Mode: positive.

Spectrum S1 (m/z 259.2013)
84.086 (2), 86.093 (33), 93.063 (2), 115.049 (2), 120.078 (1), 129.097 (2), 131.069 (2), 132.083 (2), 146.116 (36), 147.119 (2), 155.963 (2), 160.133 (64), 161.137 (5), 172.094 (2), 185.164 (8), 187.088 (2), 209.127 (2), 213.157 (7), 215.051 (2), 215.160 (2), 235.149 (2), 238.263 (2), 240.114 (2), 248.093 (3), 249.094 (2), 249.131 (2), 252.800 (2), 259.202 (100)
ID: C13H27N2O3+; most likely C13H26N2O3 as [M+H]+. No structure assigned. Likely class: Carboxylic acids and derivatives. A better scan would help confirm this. Estimated probability 0.85. RT 189 s.
Assigned peaks: 146.116: C7H16NO2+; 160.133: C8H18NO2+ (C5H9NO lost); 185.164: C10H21N2O+ (C3H6O2 lost); 259.202: precursor

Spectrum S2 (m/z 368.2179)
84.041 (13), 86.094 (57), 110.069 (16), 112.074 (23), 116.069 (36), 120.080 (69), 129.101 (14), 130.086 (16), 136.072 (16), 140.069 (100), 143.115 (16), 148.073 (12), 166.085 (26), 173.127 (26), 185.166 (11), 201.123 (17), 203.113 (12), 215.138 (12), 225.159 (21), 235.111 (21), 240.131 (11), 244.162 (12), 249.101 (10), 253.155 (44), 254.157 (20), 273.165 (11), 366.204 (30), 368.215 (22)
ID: C18H30N3O5+; most likely C18H29N3O5 as [M+H]+. No structure assigned. Estimated probability 0.82. RT 181 s.
Possible structures for C18H29N3O5 [M+H]+ (probability): CCC(C)C(NC(=O)C1CCCN1C(C)=O)C(=O)N1CCCC1C(=O)O (in silico) 0.08; CC(=O)N1CCCC1C(=O)NC(CC(C)C)C(=O)N1CCCC1C(=O)O (in silico) 0.04; not listed 0.88
Assigned peaks: 116.069: C5H10NO2+; 120.080: C8H10N+; 129.101: C6H13N2O+; 130.086: C6H12NO2+; 136.072: C3H10N3O3+; 140.069: C7H10NO2+; 166.085: C9H12NO2+; 173.127: C8H17N2O2+; 201.123: C9H17N2O3+; 215.138: C10H19N2O3+; 225.159: C12H21N2O2+; 235.111: C17H15O+; 253.155: C16H19N3+•; 368.215: precursor

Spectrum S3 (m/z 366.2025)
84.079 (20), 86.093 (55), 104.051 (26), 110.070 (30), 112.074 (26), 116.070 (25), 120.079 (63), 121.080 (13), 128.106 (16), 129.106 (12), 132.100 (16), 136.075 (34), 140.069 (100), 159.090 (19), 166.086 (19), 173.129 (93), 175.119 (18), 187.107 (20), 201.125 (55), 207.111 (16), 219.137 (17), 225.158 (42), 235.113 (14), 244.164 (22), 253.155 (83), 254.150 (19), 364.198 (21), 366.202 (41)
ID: The ion is C18H28N3O5+. A better scan would help confirm this. RT 178 s.

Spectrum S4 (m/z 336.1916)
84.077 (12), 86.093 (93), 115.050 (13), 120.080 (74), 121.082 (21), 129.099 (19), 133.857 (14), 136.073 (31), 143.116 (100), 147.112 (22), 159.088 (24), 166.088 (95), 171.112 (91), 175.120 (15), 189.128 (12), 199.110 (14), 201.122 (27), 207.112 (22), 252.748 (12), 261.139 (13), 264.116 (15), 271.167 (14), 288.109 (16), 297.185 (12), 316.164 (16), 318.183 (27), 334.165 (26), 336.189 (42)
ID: C17H26N3O4+; most likely C17H25N3O4 as [M+H]+. No structure assigned. RT 181 s.

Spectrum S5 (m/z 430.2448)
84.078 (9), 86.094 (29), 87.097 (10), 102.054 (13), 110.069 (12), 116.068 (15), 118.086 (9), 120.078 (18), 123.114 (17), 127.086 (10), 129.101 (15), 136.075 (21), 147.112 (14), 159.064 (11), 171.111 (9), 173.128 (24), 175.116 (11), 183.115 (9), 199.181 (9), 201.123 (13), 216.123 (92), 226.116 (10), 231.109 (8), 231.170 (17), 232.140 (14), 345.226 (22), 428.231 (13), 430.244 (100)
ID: Low-mass fragments fit 147.112 C6H15N2O2+, 136.075 C8H10NO+, 129.101 C6H13N2O+, 127.086 C6H11N2O+, 118.086 C5H12NO2+. RT 186 s.

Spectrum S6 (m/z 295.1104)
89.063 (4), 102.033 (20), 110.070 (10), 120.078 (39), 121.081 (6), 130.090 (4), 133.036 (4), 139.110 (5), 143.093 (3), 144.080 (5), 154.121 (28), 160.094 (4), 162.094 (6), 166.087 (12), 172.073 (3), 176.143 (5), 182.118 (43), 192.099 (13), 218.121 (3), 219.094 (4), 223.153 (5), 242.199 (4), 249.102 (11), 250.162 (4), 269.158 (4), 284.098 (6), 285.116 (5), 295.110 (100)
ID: The ion is C14H19N2O3S+. A better scan would help confirm this. RT 184 s.

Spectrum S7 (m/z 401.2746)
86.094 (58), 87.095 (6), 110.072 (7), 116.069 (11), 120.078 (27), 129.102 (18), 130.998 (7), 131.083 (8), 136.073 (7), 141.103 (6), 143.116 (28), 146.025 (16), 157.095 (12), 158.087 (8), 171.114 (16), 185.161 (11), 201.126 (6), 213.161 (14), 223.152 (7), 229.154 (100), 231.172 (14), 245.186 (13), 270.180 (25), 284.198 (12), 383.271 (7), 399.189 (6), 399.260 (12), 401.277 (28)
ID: Ion formula probably C19H37N4O5+. A better scan would help confirm this. Estimated probability 0.55. RT 183 s.
Assigned peaks: 110.072: C5H8N3+; 129.102: C6H13N2O+; 130.998: C4H3O5+; 143.116: C7H15N2O+; 201.126: C14H17O+; 223.152: C10H23O5+; 229.154: C11H21N2O3+; 270.180: C13H24N3O3+; 401.277: precursor

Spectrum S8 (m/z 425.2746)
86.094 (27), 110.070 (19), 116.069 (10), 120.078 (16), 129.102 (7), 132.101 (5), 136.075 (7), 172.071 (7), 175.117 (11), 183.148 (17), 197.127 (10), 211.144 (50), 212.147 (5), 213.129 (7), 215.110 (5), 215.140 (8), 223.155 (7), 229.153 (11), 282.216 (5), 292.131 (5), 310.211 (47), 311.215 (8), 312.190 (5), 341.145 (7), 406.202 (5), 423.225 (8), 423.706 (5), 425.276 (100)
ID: C21H37N4O5+; most likely C21H36N4O5 as [M+H]+. No structure assigned. Estimated probability 0.94. RT 177 s.
Possible structures for C21H36N4O5 [M+H]+ (probability): CC(C)CC(N)C(=O)N1CCCC1C(=O)NC(C(=O)N1CCCC1C(=O)O)C(C)C (in silico) 0.07; CCC(C)C(N)C(=O)N1CCCC1C(=O)NC(C(=O)N1CCCC1C(=O)O)C(C)C (in silico) 0.05; not listed 0.88
Assigned peaks: 129.102: C6H13N2O+; 132.101: C6H14NO2+; 136.075: C8H10NO+; 172.071: C6H10N3O3+; 175.117: C6H15N4O2+; 183.148: C10H19N2O+; 197.127: C10H17N2O2+; 215.140: C13H17N3+•; 223.155: C13H21NO2+•; 229.153: C11H21N2O3+; 282.216: C15H28N3O2+; 310.211: C16H28N3O3+; 312.190: C15H26N3O4+; 425.276: precursor

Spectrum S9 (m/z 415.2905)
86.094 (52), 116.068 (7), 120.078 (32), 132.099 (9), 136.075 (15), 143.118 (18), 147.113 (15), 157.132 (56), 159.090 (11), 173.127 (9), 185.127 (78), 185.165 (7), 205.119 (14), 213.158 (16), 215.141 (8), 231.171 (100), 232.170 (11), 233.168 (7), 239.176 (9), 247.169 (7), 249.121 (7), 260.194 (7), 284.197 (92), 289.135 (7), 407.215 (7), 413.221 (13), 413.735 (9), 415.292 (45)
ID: C20H39N4O5+; most likely C20H38N4O5 as [M+H]+. No structure assigned. A better scan would help confirm this. Estimated probability 0.77. RT 189 s.
Assigned peaks: 136.075: C8H10NO+; 147.113: C6H15N2O2+; 157.132: C8H17N2O+; 173.127: C8H17N2O2+; 185.127: C9H17N2O2+; 205.119: C11H15N3O+•; 215.141: C15H19O+; 415.292: precursor

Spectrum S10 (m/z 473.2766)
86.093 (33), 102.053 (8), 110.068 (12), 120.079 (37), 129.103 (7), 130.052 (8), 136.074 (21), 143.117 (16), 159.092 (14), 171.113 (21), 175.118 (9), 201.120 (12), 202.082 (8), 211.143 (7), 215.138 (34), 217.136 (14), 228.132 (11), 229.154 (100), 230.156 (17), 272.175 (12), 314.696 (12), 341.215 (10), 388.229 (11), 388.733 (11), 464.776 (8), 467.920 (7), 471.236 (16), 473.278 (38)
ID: Ion formula probably C22H41N4O5S+. Estimated probability 0.59. RT 194 s.
Assigned peaks: 136.074: C6H8N4+•; 143.117: C7H15N2O+; 159.092: C10H11N2+; 171.113: C8H15N2O2+; 175.118: C6H15N4O2+; 202.082: C7H12N3O4+; 211.143: C11H19N2O2+; 215.138: C10H19N2O3+; 217.136: C10H21N2OS+; 229.154: C11H21N2O3+; 473.278: precursor

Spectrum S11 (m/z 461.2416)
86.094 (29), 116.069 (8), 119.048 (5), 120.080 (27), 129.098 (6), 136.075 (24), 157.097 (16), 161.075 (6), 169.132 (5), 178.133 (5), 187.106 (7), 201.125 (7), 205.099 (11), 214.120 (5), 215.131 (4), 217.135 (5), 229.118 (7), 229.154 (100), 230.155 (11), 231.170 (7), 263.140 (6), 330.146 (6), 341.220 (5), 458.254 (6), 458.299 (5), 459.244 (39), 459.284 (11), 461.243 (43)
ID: C20H37N4O6S+; most likely C20H36N4O6S as [M+H]+. No structure assigned. Likely class: Carboxylic acids and derivatives. Estimated probability 0.87. RT 185 s.
Possible structures for C20H36N4O6S [M+H]+ (probability): CCC(C)C(NC(=O)C1CCCN1C(=O)C(CCSC)NC(=O)C(N)C(C)O)C(=O)O (in silico) 0.08; CSCCC(NC(=O)C(N)C(C)O)C(=O)N1CCCC1C(=O)NC(CC(C)C)C(=O)O (in silico) 0.03; not listed 0.89
Assigned peaks: 120.080: C8H10N+; 136.075: C8H10NO+; 157.097: C7H13N2O2+; 178.133: C10H16N3+; 187.106: C8H15N2O3+; 205.099: C8H17N2O2S+; 215.131: C9H19N4S+; 217.135: C10H21N2OS+; 229.118: C10H17N2O4+; 229.154: C11H21N2O3+; 330.146: C14H24N3O4S+; 341.220: C13H33N4O4S+; 461.243: precursor

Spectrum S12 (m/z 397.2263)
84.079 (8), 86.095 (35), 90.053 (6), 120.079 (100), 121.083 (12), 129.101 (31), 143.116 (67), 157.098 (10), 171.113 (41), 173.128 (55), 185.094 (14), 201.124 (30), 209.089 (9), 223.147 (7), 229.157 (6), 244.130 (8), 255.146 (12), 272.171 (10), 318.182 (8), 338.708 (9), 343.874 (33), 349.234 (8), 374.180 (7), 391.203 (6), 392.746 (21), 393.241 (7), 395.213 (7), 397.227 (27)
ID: Low-mass fragments fit 173.128 C8H17N2O2+. RT 186 s.

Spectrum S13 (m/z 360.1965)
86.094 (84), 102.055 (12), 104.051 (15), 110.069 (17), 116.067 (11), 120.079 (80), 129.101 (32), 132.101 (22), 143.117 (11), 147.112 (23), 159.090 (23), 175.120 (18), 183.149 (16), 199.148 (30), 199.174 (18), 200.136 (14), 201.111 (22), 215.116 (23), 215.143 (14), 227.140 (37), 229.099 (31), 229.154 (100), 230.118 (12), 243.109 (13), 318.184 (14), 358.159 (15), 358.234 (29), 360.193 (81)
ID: Ion formula probably C16H30N3O4S+. A better scan would help confirm this. Estimated probability 0.70. RT 185 s.
Possible structures for C16H29N3O4S [M+H]+ (probability): Met-Pro-Ile, CCC(C)C(NC(=O)C1CCCN1C(=O)C(N)CCSC)C(=O)O 0.24; Met-Pro-Leu, CSCCC(N)C(=O)N1CCCC1C(=O)NC(CC(C)C)C(=O)O 0.05; not listed 0.71
Assigned peaks: 102.055: C4H8NO2+; 120.079: C8H10N+; 129.101: C6H13N2O+; 132.101: C6H14NO2+; 143.117: C7H15N2O+; 147.112: C6H15N2O2+; 159.090: C10H11N2+; 201.111: C10H17O4+; 227.140: C14H17N3+•; 229.099: C10H17N2O2S+; 229.154: C11H21N2O3+; 318.184: C14H28N3O3S+ (C2H2O lost); 360.193: precursor

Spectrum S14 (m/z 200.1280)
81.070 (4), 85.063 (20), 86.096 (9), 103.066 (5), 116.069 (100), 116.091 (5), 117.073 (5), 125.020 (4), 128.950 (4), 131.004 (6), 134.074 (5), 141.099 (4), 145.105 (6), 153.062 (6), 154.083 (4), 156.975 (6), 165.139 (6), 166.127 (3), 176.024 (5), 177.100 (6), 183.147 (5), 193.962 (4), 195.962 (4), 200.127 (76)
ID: The ion is C10H18NO3+. A better scan would help confirm this. Some main peaks are unassigned, so the spectrum may be mixed. RT 182 s.

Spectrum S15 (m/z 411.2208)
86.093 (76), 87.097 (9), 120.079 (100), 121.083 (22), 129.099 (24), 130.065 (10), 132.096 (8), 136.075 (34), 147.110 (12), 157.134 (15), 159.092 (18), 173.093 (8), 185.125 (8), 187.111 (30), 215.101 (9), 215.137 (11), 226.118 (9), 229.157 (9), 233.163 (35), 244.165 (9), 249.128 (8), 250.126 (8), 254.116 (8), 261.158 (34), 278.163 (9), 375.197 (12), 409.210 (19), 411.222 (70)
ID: Losses from the precursor: 2 H2O to 375.197. Low-mass fragments fit 136.075 C8H10NO+, 130.065 C9H8N+. RT 183 s.

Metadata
Organism: Mus musculus
Acquired on: maXis
Study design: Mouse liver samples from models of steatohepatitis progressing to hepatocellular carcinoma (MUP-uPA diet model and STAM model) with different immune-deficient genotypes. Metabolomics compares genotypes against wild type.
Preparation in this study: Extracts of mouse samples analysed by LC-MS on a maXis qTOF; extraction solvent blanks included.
Genotype: Iga knockout
Model: MUP-uPA
Dataset: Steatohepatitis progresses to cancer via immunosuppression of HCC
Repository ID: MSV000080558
